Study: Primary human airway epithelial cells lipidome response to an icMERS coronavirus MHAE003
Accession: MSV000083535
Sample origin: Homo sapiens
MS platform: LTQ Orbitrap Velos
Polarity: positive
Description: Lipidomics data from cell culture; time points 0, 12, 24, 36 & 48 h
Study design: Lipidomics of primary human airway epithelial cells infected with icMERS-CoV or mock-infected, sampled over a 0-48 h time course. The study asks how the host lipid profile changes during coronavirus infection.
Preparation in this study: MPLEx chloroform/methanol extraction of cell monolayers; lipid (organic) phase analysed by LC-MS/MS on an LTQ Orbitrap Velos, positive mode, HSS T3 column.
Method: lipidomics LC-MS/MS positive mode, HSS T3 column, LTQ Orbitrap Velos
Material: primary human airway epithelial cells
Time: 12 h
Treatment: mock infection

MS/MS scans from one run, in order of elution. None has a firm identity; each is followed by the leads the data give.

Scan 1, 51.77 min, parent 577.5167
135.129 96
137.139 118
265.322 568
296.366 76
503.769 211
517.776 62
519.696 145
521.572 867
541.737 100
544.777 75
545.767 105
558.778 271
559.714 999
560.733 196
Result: The ion is C37H69O4+. A better scan would help confirm this.

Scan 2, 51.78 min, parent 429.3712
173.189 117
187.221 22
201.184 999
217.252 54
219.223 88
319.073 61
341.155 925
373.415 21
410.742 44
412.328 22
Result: Likely siloxane background ion. A better scan would help confirm this.

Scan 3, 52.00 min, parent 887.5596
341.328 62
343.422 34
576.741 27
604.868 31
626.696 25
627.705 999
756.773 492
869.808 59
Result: Best ion formula, uncertain: C47H84O13P+. A better scan would help confirm this. Some main peaks are unassigned, so the spectrum may be mixed.

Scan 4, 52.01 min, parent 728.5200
95.086 33
109.101 25
146.982 999 <C2H5NaO4P+>
184.073 309
211.205 27
239.237 26
413.206 26
441.237 38
523.471 442
545.453 370
669.445 89 <C35H67NaO8P+ (C3H9N lost)>
728.519 31 <precursor>
Result: Likely formula C38H76NO8P ([M+Na]+, ion C38H76NNaO8P+). Class: Glycerophospholipids.

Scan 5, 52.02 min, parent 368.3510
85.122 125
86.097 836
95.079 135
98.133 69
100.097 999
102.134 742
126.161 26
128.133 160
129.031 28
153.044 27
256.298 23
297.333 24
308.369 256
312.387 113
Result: Best ion formula, uncertain: C23H46NO2+. Some main peaks are unassigned, so the spectrum may be mixed.

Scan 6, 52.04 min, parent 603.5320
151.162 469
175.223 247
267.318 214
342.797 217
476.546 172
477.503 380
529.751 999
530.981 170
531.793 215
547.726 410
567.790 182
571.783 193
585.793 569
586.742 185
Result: The ion is C39H71O4+. A better scan would help confirm this.

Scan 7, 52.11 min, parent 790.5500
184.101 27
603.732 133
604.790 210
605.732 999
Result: Best ion formula, uncertain: C42H79NO10P+. What was isolated is the M+2 isotope of that ion.

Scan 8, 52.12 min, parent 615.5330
91.054 343 <C7H7+>
93.070 850 <C7H9+>
95.086 999 <C7H11+>
97.065 160 <C6H9O+>
97.101 261 <C7H13+>
105.070 197 <C8H9+>
107.085 492 <C8H11+>
109.101 659 <C8H13+>
119.086 178 <C9H11+>
121.101 492 <C9H13+>
123.117 215 <C9H15+>
131.086 219 <C10H11+>
135.117 316 <C10H15+>
341.304 567 <C21H41O3+>
Result: Best ion formula, uncertain: C40H71O4+. Class: Glycerolipids.

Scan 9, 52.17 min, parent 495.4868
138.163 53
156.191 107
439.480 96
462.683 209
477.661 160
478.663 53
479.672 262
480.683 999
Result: The ion is C31H63N2O2+. A better scan would help confirm this. Some main peaks are unassigned, so the spectrum may be mixed.

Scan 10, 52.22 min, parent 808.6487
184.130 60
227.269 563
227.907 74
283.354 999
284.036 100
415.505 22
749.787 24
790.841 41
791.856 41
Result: The ion is C44H90NO11+. A better scan would help confirm this. Some main peaks are unassigned, so the spectrum may be mixed.

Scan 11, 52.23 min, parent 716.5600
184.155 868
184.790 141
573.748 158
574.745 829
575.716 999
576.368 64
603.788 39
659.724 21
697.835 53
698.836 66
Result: Best ion formula, uncertain: C40H79NO7P+. A better scan would help confirm this. Some main peaks are unassigned, so the spectrum may be mixed.

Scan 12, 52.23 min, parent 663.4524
184.073 28
345.161 35
401.223 228 <C24H34O3P+>
439.205 21
469.286 32
495.266 211 <C30H40O4P+ (C12H24 lost)>
551.329 999 <C34H48O4P+ (C8H16 lost)>
607.391 544 <C38H56O4P+ (C4H8 lost)>
663.455 65 <precursor>
Result: Likely Tris(2,4-di-tert-butylphenyl)phosphate, CC(C)(C)c1ccc(OP(=O)(Oc2ccc(C(C)(C)C)cc2C(C)(C)C)Oc2ccc(C(C)(C)C)cc2C(C)(C)C)c(C(C)(C)C)c1 or a close isomer (C42H63O4P, [M+H]+). Class: Organic phosphoric acids and derivatives.
Possible structures for C42H63O4P [M+H]+ (probability): Tris(2,4-di-tert-butylphenyl)phosphate, CC(C)(C)c1ccc(OP(=O)(Oc2ccc(C(C)(C)C)cc2C(C)(C)C)Oc2ccc(C(C)(C)C)cc2C(C)(C)C)c(C(C)(C)C)c1 (0.38); not listed (0.62)

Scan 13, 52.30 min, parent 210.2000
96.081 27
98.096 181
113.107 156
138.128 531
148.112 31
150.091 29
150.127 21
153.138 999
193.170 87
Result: Formula: undetermined. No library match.

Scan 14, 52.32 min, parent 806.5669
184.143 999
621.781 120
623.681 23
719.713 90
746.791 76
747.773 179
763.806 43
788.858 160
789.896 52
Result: The ion is C46H81NO8P+. A better scan would help confirm this. Some main peaks are unassigned, so the spectrum may be mixed.

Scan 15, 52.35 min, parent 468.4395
102.091 21
104.107 24
123.117 48 <C9H15+>
184.073 77
311.294 237 <C20H39O2+ (C9H19NO lost)>
328.320 213 <C20H42NO2+ (C9H16O lost)>
368.352 999 <C23H46NO2+ (C6H12O lost)>
412.377 32
468.440 794 <precursor>
Result: Likely CCCCCCCCCCCCCCCCCC(=O)OCCN1C(C)(C)CC(O)CC1(C)C or a close isomer (C29H57NO3, [M+H]+). Class: Fatty Acyls.
Possible structures for C29H57NO3 [M+H]+ (probability): CCCCCCCCCCCCCCCCCC(=O)OCCN1C(C)(C)CC(O)CC1(C)C (0.74); not listed (0.26)

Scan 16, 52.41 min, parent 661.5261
95.086 21
97.101 23
121.101 38
135.117 29
256.263 21
264.269 585 <C18H34N+>
280.263 225 <C18H34NO+>
502.498 999 <C34H64NO+ (C2H10NO5P lost)>
520.508 716 <C34H66NO2+ (C2H8NO4P lost)>
600.475 33
Result: Probably PE-Cer 34:1;O2, C36H73N2O6P, as [M+H]+.

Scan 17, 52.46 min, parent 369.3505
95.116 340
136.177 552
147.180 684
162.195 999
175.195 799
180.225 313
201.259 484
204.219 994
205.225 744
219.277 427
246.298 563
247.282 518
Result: The ion is C27H45+. A better scan would help confirm this. Some main peaks are unassigned, so the spectrum may be mixed.

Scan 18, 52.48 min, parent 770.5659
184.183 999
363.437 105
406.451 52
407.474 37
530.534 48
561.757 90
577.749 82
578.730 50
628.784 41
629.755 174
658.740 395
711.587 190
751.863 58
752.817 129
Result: Best ion formula, uncertain: C43H81NO8P+.

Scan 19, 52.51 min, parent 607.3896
439.203 102 <C26H32O4P+ (C12H24 lost)>
495.265 999 <C30H40O4P+ (C8H16 lost)>
551.328 573 <C34H48O4P+ (C4H8 lost)>
607.390 106 <precursor>
Result: Likely formula C38H55O4P ([M+H]+, ion C38H56O4P+).
Possible structures for C38H55O4P [M+H]+ (probability): CC(C)(C)c1ccc(OP(=O)(Oc2ccc(C(C)(C)C)cc2C(C)(C)C)Oc2ccc(C(C)(C)C)cc2C(C)(C)C)cc1 (in silico) (0.17); (2-tert-butylphenyl) bis(2,4-ditert-butylphenyl) phosphate, CC(C)(C)c1ccc(OP(=O)(Oc2ccccc2C(C)(C)C)Oc2ccc(C(C)(C)C)cc2C(C)(C)C)c(C(C)(C)C)c1 (0.03); not listed (0.80)

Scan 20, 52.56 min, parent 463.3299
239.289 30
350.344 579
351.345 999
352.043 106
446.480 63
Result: The ion is C30H43N2O2+. A better scan would help confirm this.

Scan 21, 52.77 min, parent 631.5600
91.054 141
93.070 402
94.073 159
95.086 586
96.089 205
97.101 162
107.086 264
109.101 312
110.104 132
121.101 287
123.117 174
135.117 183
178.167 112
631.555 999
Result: Candidate ion formulas, none certain: C36H75N2O6+ 0.79. If C36H75N2O6+: main product ions: 135.117 C10H15+, 123.117 C9H15+, 121.101 C9H13+, 109.101 C8H13+, 107.086 C8H11+, 97.101 C7H13+, 95.086 C7H11+, 93.070 C7H9+, 91.054 C7H7+. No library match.

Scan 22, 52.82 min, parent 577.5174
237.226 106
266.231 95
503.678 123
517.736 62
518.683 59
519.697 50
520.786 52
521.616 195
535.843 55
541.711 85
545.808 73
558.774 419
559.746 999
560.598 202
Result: The ion is C37H69O4+. A better scan would help confirm this.

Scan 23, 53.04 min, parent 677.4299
147.080 95 <C10H11O+>
203.143 89 <C14H19O+>
359.141 129
415.203 557 <C24H32O4P+>
471.266 152 <C28H40O4P+>
491.234 336 <C30H36O4P+ (C12H26O lost)>
495.265 159 <C30H40O4P+ (C12H22O lost)>
509.245 281 <C30H38O5P+ (C12H24 lost)>
547.297 560 <C34H44O4P+ (C8H18O lost)>
565.307 999 <C34H46O5P+ (C8H16 lost)>
603.359 480 <C38H52O4P+ (C4H10O lost)>
621.369 650 <C38H54O5P+ (C4H8 lost)>
659.422 305 <C42H60O4P+ (H2O lost)>
677.433 134 <precursor>
Result: Best ion formula, uncertain: C42H62O5P+.

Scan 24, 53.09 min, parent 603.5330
93.070 185 <C7H9+>
95.086 999 <C7H11+>
97.101 415 <C7H13+>
107.085 155 <C8H11+>
109.101 619 <C8H13+>
111.117 213 <C8H15+>
121.101 428 <C9H13+>
123.117 281 <C9H15+>
135.117 362 <C10H15+>
149.132 205 <C11H17+>
247.241 131 <C18H31+>
265.252 233 <C18H33O+>
341.305 145 <C21H41O3+>
603.533 662 <precursor>
Result: Likely formula C39H72O5 ([M+H-H2O]+, ion C39H71O4+).

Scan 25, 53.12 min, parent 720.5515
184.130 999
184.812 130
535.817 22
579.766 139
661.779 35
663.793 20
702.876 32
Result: The ion is C39H79NO8P+. A better scan would help confirm this. Some main peaks are unassigned, so the spectrum may be mixed.

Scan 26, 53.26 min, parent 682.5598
252.269 118 <C17H34N+>
256.264 25
264.269 999 <C18H34N+>
282.279 114 <C18H36NO+>
490.498 21
502.499 31
504.514 48 <C34H66NO+ (C6H10O6 lost)>
520.509 39
Result: Tentatively the lipid HexCer 34:1;O2 (C40H77NO8, [M+H-H2O]+).

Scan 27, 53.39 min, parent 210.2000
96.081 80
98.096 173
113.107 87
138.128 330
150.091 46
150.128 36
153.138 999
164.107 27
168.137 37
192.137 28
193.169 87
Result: Formula: undetermined. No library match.

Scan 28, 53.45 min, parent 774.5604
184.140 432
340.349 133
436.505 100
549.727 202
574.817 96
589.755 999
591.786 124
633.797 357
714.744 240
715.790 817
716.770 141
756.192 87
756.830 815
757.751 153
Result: Best ion formula, uncertain: C42H81NO9P+. Some main peaks are unassigned, so the spectrum may be mixed.

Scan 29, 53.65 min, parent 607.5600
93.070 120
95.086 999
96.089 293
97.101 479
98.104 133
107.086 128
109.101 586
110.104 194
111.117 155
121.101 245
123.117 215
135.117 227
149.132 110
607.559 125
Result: Fragments with one fitting formula: 149.132 C11H17+, 135.117 C10H15+, 123.117 C9H15+, 121.101 C9H13+, 111.117 C8H15+, 109.101 C8H13+, 107.086 C8H11+, 97.101 C7H13+, 95.086 C7H11+, 93.070 C7H9+. Candidate ion formulas, none certain: C39H75O4+ 0.08. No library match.
